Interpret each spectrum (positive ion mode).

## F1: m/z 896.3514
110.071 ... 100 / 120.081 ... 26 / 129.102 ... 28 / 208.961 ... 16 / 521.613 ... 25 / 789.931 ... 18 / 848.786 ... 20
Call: Small ions: 129.102 C6H13N2O+, 120.081 C8H10N+, 110.071 C5H8N3+. Possible markers: 120.081 (phenylalanine immonium), 110.071 (histidine immonium). Formula: undetermined. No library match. Observed at 13.1 min. CE 50.

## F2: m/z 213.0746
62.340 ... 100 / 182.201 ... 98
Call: Composition C6H14KN4O2+; not identified further. This ion alone may not settle the call. Some main peaks are unassigned, so the spectrum may be mixed. Observed at 13.1 min. CE 50.

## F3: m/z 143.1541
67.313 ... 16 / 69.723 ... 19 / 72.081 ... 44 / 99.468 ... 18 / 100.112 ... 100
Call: Composition C8H19N2+; not identified further. Estimated probability 1.00. Observed at 13.1 min. CE 50.
Peak assignments: 72.081 C4H10N+ (loss of C4H9N); 100.112 C6H14N+ (loss of C2H5N)

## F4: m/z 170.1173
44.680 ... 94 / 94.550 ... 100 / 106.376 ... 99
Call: Composition C9H16NO2+; not identified further. A better scan would help confirm this. Some main peaks are unassigned, so the spectrum may be mixed. Observed at 13.1 min. CE 50.

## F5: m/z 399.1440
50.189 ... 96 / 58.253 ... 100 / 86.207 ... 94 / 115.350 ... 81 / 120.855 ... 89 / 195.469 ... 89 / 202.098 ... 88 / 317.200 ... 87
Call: Composition C15H23N6O5S+; not identified further. A better scan would help confirm this. Some main peaks are unassigned, so the spectrum may be mixed. Observed at 13.1 min. CE 50.

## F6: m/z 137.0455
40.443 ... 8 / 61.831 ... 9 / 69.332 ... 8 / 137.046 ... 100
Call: Tentative composition C5H5N4O+. A better scan would help confirm this. Observed at 13.1 min. CE 50.

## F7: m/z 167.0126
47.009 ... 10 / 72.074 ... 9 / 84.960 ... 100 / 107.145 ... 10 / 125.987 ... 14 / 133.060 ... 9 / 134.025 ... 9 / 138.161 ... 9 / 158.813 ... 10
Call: Reads as inorganic or metal-containing ion. A better scan would help confirm this. Estimated probability 0.78. Observed at 13.1 min. CE 50.

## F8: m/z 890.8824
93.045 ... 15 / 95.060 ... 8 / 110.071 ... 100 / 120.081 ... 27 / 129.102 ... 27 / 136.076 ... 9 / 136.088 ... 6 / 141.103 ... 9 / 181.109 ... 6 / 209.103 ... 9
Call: Small ions: 141.103 C7H13N2O+, 136.076 C8H10NO+, 129.102 C6H13N2O+, 120.081 C8H10N+, 110.071 C5H8N3+, 95.060 C5H7N2+, 93.045 C5H5N2+. Possible markers: 120.081 (phenylalanine immonium), 110.071 (histidine immonium). Formula: undetermined. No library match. The spectrum may be mixed. Observed at 13.1 min. CE 50.

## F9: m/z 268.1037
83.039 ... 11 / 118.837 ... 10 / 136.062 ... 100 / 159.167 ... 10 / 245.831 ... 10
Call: C10H14N5O4+; most likely C10H13N5O4 as [M+H]+. No structure assigned. Estimated probability 0.72. Observed at 13.1 min. CE 50.
Peak assignments: 136.062 C5H6N5+ (loss of C5H8O4)
Ranked candidates for C10H13N5O4 [M+H]+: 2-(hydroxymethyl)-5-(2-imino-1H-purin-9-yl)oxolane-3,4-diol, N=c1nc2c(c[nH]1)ncn2C1OC(CO)C(O)C1O, p=0.20; Adenosine, Nc1ncnc2c1ncn2C1OC(CO)C(O)C1O, p=0.07; 2-(6-aminopurin-9-yl)oxane-3,4,5-triol, Nc1ncnc2c1ncn2C1OCC(O)C(O)C1O, p=0.05; something else, p=0.68

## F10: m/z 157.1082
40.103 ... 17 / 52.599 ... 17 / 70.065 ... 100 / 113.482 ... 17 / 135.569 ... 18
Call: C6H13N4O+; most likely C6H12N4O as [M+H]+. No structure assigned. A better scan would help confirm this. Estimated probability 0.74. Observed at 13.1 min. CE 50.
Peak assignments: 70.065 C4H8N+ (loss of C2H5N3O)
Ranked candidates for C6H14N4O2 [M+H-H2O]+: Arginine, NC(N)=NCCCC(N)C(=O)O, p=0.10; something else, p=0.90

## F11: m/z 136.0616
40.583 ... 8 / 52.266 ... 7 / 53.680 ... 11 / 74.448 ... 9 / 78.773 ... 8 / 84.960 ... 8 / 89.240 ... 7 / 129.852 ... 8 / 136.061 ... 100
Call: Composition C5H6N5+; not identified further. A better scan would help confirm this. Observed at 13.1 min. CE 50.

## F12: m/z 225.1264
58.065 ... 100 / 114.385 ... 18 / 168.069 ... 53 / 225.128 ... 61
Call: Composition C8H21N2O3S+; not identified further. Class: Organic sulfonic acids and derivatives. Estimated probability 1.00. Observed at 13.1 min. CE 50.
Peak assignments: 58.065 C3H8N+ (loss of C5H13NO3S); 168.069 C5H14NO3S+ (loss of C3H7N); 225.128 precursor
Ranked candidates for C8H21N2O3S [M]+: 3-aminopropyl-dimethyl-(3-sulfopropyl)azanium, C[N+](C)(CCCN)CCCS(=O)(=O)O, p=0.30; something else, p=0.70

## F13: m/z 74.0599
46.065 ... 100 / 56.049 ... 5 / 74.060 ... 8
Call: Tentatively Dimethylformamide, CN(C)C=O (C3H7NO, [M+H]+). Estimated probability 0.53. The spectrum may be mixed. Observed at 13.1 min. CE 50.
Peak assignments: 46.065 C2H8N+ (loss of CO); 56.049 C3H6N+ (loss of H2O); 74.060 precursor
Ranked candidates for C3H7NO [M+H]+: Dimethylformamide, CN(C)C=O, p=0.53; N-Methylacetamide, CNC(C)=O, p=0.13; Aminoacetone, CC(=O)CN, p=0.04; Propanamide, CCC(N)=O, p=0.03; something else, p=0.27

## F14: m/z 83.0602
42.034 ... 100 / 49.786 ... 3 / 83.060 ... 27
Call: Composition C4H7N2+; not identified further. A better scan would help confirm this. Estimated probability 0.98. Observed at 13.1 min. CE 50.
Peak assignments: 42.034 C2H4N+ (loss of C2H3N); 83.060 precursor

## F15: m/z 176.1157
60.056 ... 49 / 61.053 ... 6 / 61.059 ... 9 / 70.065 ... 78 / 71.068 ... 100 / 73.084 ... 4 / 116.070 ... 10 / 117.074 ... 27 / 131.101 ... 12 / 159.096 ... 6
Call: Small ions: 116.070 C5H10NO2+, 70.065 C4H8N+. Possible markers: 70.065 (proline immonium). Formula: undetermined. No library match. The spectrum may be mixed. Observed at 13.1 min. CE 50.

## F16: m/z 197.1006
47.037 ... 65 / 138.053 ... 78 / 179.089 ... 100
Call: Tentative composition C6H14N4NaO2+. Estimated probability 0.64. Observed at 13.1 min. CE 50.
Peak assignments: 138.053 C5H9NNaO2+ (loss of CH5N3); 179.089 C6H12N4NaO+ (loss of H2O)
Ranked candidates for C6H14N4O2 [M+Na]+: Arginine, NC(N)=NCCCC(N)C(=O)O, p=0.34; something else, p=0.66

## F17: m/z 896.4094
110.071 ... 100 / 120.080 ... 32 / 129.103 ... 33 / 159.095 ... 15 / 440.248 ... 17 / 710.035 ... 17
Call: Small ions: 129.103 C6H13N2O+, 120.080 C8H10N+, 110.071 C5H8N3+. Possible markers: 120.080 (phenylalanine immonium), 110.071 (histidine immonium). Formula: undetermined. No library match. The spectrum may be mixed. Observed at 13.1 min. CE 50.

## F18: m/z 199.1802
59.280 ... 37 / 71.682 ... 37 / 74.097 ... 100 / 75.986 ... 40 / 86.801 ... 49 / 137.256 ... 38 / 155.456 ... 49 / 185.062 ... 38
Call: C11H23N2O+; most likely C11H22N2O as [M+H]+. No structure assigned. Some main peaks are unassigned, so the spectrum may be mixed. Observed at 13.1 min. CE 50.

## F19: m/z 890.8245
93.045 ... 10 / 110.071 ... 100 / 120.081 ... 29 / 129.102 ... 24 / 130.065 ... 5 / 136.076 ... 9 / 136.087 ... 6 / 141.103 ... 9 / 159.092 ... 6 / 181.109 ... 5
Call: Small ions: 136.087 C7H10N3+, 136.076 C8H10NO+, 130.065 C9H8N+, 129.102 C6H13N2O+, 120.081 C8H10N+, 110.071 C5H8N3+, 93.045 C5H5N2+. Possible markers: 120.081 (phenylalanine immonium), 110.071 (histidine immonium). Formula: undetermined. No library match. The spectrum may be mixed. Observed at 13.1 min. CE 50.

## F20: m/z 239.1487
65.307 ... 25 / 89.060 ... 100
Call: Composition C10H23O6+; not identified further. A better scan would help confirm this. Estimated probability 0.95. Observed at 13.1 min. CE 50.
Peak assignments: 89.060 C4H9O2+ (loss of C6H14O4)
Ranked candidates for C10H22O6 [M+H]+: pentaethylene glycol, OCCOCCOCCOCCOCCO, p=0.27; something else, p=0.73

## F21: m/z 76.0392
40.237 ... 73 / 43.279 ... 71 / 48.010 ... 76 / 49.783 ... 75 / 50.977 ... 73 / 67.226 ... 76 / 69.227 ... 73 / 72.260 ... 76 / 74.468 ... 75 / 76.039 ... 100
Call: Tentative composition C2H6NO2+. Some main peaks are unassigned, so the spectrum may be mixed. Observed at 13.1 min. CE 50.

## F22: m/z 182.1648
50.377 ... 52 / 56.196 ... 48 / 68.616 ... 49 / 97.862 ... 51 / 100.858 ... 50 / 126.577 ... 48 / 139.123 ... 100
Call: Composition C10H20N3+; not identified further. A better scan would help confirm this. Some main peaks are unassigned, so the spectrum may be mixed. Observed at 13.1 min. CE 50.

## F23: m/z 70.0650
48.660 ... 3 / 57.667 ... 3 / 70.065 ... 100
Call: Tentative composition C4H8N+. A better scan would help confirm this. Observed at 13.1 min. CE 50.

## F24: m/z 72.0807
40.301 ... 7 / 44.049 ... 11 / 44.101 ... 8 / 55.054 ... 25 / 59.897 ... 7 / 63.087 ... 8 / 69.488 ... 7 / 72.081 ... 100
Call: C4H10N+; most likely C4H9N as [M+H]+. No structure assigned. Observed at 13.1 min. CE 50.

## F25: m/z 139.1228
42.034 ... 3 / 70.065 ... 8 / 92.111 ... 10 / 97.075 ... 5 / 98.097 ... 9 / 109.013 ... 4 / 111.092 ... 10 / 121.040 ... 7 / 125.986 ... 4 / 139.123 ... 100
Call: Composition C8H15N2+; not identified further. Estimated probability 1.00. Observed at 13.1 min. CE 50.
Peak assignments: 42.034 C2H4N+ (loss of C6H11N); 70.065 C4H8N+ (loss of C4H7N); 97.075 C5H9N2+ (loss of C3H6); 98.097 C6H12N+ (loss of C2H3N); 111.092 C6H11N2+ (loss of C2H4); 139.123 precursor

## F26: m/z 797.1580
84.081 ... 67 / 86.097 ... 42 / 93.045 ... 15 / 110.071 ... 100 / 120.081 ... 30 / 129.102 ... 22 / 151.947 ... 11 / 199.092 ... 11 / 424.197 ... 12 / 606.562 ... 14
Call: Small ions: 129.102 C6H13N2O+, 120.081 C8H10N+, 110.071 C5H8N3+, 93.045 C5H5N2+, 86.097 C5H12N+, 84.081 C5H10N+. Possible markers: 120.081 (phenylalanine immonium), 110.071 (histidine immonium), 86.097 (leucine or isoleucine immonium). Formula: undetermined. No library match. The spectrum may be mixed. Observed at 13.2 min. CE 50.

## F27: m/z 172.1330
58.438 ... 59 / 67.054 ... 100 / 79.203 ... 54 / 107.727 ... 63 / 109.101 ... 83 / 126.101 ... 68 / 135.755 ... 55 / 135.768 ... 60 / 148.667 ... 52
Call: Composition C9H18NO2+; not identified further. Some main peaks are unassigned, so the spectrum may be mixed. Observed at 13.2 min. CE 50.

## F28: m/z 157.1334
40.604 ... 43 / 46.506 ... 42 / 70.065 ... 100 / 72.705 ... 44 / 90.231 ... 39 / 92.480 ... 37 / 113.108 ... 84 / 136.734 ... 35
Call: C8H17N2O+; most likely C8H16N2O as [M+H]+. No structure assigned. Some main peaks are unassigned, so the spectrum may be mixed. Observed at 13.2 min. CE 50.

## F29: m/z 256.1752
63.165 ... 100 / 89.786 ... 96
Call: Tentative composition C10H26NO6+. This ion alone may not settle the call. Some main peaks are unassigned, so the spectrum may be mixed. Observed at 13.2 min. CE 50.

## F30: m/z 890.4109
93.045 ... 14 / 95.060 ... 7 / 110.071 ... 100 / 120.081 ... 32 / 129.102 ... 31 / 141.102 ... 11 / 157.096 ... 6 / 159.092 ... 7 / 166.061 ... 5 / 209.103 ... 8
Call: Small ions: 159.092 C10H11N2+, 141.102 C7H13N2O+, 129.102 C6H13N2O+, 120.081 C8H10N+, 110.071 C5H8N3+, 95.060 C5H7N2+, 93.045 C5H5N2+. Possible markers: 120.081 (phenylalanine immonium), 110.071 (histidine immonium). Formula: undetermined. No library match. Observed at 13.2 min. CE 50.

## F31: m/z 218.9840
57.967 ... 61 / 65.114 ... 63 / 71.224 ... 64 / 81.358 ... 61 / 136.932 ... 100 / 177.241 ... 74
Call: Reads as inorganic or metal-containing ion. A better scan would help confirm this. Estimated probability 0.78. Observed at 13.2 min. CE 50.

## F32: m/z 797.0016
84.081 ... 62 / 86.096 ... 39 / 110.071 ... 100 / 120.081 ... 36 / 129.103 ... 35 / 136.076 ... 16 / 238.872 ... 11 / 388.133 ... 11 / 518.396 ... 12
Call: Small ions: 120.081 C8H10N+, 110.071 C5H8N3+, 86.096 C5H12N+, 84.081 C5H10N+. Possible markers: 120.081 (phenylalanine immonium), 110.071 (histidine immonium), 86.096 (leucine or isoleucine immonium). Formula: undetermined. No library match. The spectrum may be mixed. Observed at 13.2 min. CE 50.

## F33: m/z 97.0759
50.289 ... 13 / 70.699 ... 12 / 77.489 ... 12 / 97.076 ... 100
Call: Composition C5H9N2+; not identified further. A better scan would help confirm this. Observed at 13.2 min. CE 50.

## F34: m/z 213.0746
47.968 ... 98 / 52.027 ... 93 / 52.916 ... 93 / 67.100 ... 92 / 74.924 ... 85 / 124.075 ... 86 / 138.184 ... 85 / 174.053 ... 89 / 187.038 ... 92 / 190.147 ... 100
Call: Composition C6H14KN4O2+; not identified further. This ion alone may not settle the call. Some main peaks are unassigned, so the spectrum may be mixed. Observed at 13.2 min. CE 50.

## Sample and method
Sample origin: Homo sapiens (uninfected)
Instrument: Thermo Orbitrap Exploris 240
Time: 12 h
Material: red blood cells
Dose: 41 µM
Health: uninfected
Sample: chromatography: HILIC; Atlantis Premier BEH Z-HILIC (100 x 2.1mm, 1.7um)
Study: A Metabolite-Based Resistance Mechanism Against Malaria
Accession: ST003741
